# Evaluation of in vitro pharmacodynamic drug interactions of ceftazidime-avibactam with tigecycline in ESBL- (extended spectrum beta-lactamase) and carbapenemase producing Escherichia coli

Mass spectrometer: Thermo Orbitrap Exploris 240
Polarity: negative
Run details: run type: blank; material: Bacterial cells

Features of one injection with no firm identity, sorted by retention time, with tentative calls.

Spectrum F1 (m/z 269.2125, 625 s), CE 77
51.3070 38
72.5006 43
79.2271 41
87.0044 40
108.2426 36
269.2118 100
Composition C16H29O3-; not identified further. May be an in-source fragment. Much of the strong signal is not assigned to this ion.

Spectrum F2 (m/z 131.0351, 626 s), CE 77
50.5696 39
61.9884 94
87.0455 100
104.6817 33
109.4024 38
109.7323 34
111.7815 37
Composition C5H7O4-; not identified further. Much of the strong signal is not assigned to this ion.

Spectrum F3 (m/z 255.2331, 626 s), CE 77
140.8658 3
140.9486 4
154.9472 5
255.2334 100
Composition C16H31O2-; not identified further. A better scan would help confirm this.

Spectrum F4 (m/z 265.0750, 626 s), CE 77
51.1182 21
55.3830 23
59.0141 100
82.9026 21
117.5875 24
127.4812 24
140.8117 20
Best ion formula, uncertain: C10H17O6S-. A better scan would help confirm this. Much of the strong signal is not assigned to this ion.

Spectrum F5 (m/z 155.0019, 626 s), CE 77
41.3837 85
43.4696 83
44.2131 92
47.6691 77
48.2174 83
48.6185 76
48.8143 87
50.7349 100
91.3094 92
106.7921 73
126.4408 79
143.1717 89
Best ion formula, uncertain: C3H7O5S-. A better scan would help confirm this. Much of the strong signal is not assigned to this ion.

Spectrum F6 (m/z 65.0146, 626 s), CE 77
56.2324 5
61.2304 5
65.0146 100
Best ion formula, uncertain: C3HN2-. A better scan would help confirm this.

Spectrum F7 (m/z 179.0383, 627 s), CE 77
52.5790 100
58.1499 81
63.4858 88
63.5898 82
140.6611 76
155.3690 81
Best ion formula, uncertain: C6H11O4S-. A better scan would help confirm this. Much of the strong signal is not assigned to this ion.

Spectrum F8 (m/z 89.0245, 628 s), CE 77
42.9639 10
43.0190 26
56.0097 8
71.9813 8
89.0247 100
Best ion formula, uncertain: C3H5O3-. Estimated probability 0.68.
Annotated peaks: 43.0190: C2H3O- (loss of CH2O2) | 89.0247: C3H5O3- (precursor)

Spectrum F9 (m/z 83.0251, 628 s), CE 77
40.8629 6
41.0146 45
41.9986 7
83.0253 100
Ion C3H3N2O-, likely [M-H]- of C3H4N2O; structure open. Estimated probability 0.98.
Possible structures for C3H4N2O [M-H]- (probability): 35% N-cyanoacetamide, CC(=O)NC#N | 65% not listed
Annotated peaks: 41.9986: CNO- (loss of C2H3N) | 83.0253: C3H3N2O- (precursor)

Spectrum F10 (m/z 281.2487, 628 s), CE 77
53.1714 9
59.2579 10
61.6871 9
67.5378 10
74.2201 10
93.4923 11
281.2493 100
Composition C18H33O2-; not identified further. A better scan would help confirm this.

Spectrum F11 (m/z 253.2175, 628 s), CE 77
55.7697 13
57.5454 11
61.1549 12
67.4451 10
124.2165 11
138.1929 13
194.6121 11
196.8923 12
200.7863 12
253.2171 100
Composition C16H29O2-; not identified further. A better scan would help confirm this. Much of the strong signal is not assigned to this ion.

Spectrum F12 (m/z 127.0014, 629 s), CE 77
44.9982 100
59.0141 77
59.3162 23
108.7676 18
Likely salt cluster ion: C3H4O4Na-. Estimated probability 0.97.

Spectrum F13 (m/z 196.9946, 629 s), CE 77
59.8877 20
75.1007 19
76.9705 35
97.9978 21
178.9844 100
Best ion formula, uncertain: C5H9O4S2-. Estimated probability 0.89.
Possible structures for C4H8O2S2 [M+HCOO]- (probability): 25% 1,2-dithiane-4,5-diol, OC1CSSCC1O | 3% 1,4-Dithiane-2,5-diol, OC1CSC(O)CS1 | 72% not listed
Annotated peaks: 76.9705: CHO2S- (loss of C4H8O2S) | 178.9844: C5H7O3S2- (loss of H2O)

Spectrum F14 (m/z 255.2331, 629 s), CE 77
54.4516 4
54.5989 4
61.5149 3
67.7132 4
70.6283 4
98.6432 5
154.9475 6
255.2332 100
Composition C16H31O2-; not identified further. A better scan would help confirm this.

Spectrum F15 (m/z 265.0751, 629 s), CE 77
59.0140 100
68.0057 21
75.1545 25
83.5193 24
Best ion formula, uncertain: C10H17O6S-. A better scan would help confirm this. Estimated probability 0.89.
Annotated peaks: 59.0140: C2H3O2-

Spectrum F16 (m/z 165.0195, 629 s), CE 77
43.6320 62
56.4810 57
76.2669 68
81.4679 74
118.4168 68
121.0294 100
Composition C8H5O4-; not identified further. A better scan would help confirm this. Much of the strong signal is not assigned to this ion.

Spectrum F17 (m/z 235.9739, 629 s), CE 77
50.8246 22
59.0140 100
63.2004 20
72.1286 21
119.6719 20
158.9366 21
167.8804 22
Reads as inorganic or metal-containing ion. A better scan would help confirm this. Estimated probability 0.78.

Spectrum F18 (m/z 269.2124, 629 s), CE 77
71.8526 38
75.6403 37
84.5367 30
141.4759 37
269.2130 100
Composition C16H29O3-; not identified further. May be an in-source fragment. Much of the strong signal is not assigned to this ion.

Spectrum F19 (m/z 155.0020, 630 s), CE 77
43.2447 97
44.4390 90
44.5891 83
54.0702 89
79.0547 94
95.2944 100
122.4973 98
Best ion formula, uncertain: C3H7O5S-. A better scan would help confirm this. Much of the strong signal is not assigned to this ion.

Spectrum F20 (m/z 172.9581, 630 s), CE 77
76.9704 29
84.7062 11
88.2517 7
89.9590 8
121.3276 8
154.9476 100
Best ion formula, uncertain: C2H5O5S2-. A better scan would help confirm this. Estimated probability 0.70.
Annotated peaks: 76.9704: CHO2S- (loss of CH4O3S) | 154.9476: C2H3O4S2- (loss of H2O)

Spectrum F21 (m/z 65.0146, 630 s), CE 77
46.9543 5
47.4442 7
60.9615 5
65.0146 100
Best ion formula, uncertain: C3HN2-. A better scan would help confirm this.

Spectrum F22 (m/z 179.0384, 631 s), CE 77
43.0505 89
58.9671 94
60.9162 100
Best ion formula, uncertain: C6H11O4S-. A better scan would help confirm this. Much of the strong signal is not assigned to this ion.

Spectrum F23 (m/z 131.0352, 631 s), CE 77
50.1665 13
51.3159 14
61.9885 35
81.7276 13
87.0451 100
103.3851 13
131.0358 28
Composition C5H7O4-; not identified further. Estimated probability 1.00.
Annotated peaks: 87.0451: C4H7O2- (loss of CO2) | 131.0358: C5H7O4- (precursor)

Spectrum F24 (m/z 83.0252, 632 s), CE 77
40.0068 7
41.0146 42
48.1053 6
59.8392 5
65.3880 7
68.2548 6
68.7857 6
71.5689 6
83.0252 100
Ion C3H3N2O-, likely [M-H]- of C3H4N2O; structure open. Estimated probability 0.98.
Possible structures for C3H4N2O [M-H]- (probability): 45% N-cyanoacetamide, CC(=O)NC#N | 55% not listed

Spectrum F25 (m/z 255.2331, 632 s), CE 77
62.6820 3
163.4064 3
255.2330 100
Best ion formula, uncertain: C16H31O2-. A better scan would help confirm this.
